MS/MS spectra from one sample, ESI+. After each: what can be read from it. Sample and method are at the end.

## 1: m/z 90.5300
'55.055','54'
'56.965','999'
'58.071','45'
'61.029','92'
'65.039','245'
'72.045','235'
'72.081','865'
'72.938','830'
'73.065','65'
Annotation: Not annotated. Retention time: 355 s.

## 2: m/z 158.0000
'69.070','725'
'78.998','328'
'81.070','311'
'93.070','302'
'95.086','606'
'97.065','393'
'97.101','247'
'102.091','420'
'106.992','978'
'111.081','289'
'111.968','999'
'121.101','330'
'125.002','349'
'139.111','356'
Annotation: Not annotated. Retention time: 356 s.

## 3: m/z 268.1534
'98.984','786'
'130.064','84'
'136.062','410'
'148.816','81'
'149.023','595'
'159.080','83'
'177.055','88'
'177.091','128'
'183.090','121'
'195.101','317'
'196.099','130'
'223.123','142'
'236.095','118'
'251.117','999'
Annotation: Tentative composition C14H22NO4+. This scan alone may not settle the call. Retention time: 356 s.

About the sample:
Listed for the study as a whole: Bacteria, Fungi
Instrument: Q Exactive Plus
Study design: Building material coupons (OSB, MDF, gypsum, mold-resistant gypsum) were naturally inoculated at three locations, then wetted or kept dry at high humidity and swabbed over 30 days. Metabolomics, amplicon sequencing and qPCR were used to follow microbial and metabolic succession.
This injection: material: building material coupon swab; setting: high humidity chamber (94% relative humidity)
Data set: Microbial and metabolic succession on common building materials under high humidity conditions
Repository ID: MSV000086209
